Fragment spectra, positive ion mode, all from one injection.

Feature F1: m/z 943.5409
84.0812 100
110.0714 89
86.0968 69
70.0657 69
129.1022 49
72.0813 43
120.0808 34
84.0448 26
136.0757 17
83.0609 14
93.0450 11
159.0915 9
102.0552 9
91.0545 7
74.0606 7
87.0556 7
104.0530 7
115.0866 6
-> By mass alone: 159.0915 C10H11N2+, 120.0808 C8H10N+, 115.0866 C5H11N2O+, 110.0714 C5H8N3+, 102.0552 C4H8NO2+, 93.0450 C5H5N2+, 91.0545 C7H7+, 87.0556 C3H7N2O+, 86.0968 C5H12N+, 84.0812 C5H10N+, 84.0448 C4H6NO+, 83.0609 C4H7N2+, 74.0606 C3H8NO+, 72.0813 C4H10N+, 70.0657 C4H8N+. Possible markers: 120.0808 (phenylalanine immonium), 110.0714 (histidine immonium), 86.0968 (leucine or isoleucine immonium). tR 6.0 min.

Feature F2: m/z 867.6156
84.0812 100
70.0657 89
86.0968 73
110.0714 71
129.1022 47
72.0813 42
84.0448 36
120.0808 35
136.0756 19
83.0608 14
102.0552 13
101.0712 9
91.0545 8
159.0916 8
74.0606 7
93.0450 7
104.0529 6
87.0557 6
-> By mass alone: 159.0916 C10H11N2+, 120.0808 C8H10N+, 110.0714 C5H8N3+, 102.0552 C4H8NO2+, 101.0712 C4H9N2O+, 93.0450 C5H5N2+, 91.0545 C7H7+, 87.0557 C3H7N2O+, 86.0968 C5H12N+, 84.0812 C5H10N+, 84.0448 C4H6NO+, 83.0608 C4H7N2+, 74.0606 C3H8NO+, 72.0813 C4H10N+, 70.0657 C4H8N+. Possible markers: 120.0808 (phenylalanine immonium), 110.0714 (histidine immonium), 84.0812 (lysine or pipecolate immonium). tR 6.0 min.

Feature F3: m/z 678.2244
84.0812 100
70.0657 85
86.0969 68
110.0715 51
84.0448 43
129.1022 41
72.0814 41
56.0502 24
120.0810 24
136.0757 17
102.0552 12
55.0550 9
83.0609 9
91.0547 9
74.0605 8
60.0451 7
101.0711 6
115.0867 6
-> By mass alone: 120.0810 C8H10N+, 115.0867 C5H11N2O+, 110.0715 C5H8N3+, 102.0552 C4H8NO2+, 101.0711 C4H9N2O+, 91.0547 C7H7+, 86.0969 C5H12N+, 84.0812 C5H10N+, 84.0448 C4H6NO+, 83.0609 C4H7N2+, 74.0605 C3H8NO+, 72.0814 C4H10N+, 70.0657 C4H8N+, 60.0451 C2H6NO+, 56.0502 C3H6N+, 55.0550 C4H7+. Possible markers: 120.0810 (phenylalanine immonium), 110.0715 (histidine immonium), 86.0969 (leucine or isoleucine immonium). tR 6.0 min.

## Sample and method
Organism: Golden Syrian hamster
Instrument: Q Exactive Plus
This injection: method: C8 column, positive mode, Q Exactive Plus; health: infected with Leishmania donovani; material: spleen; treatment: no antibiotics
Title: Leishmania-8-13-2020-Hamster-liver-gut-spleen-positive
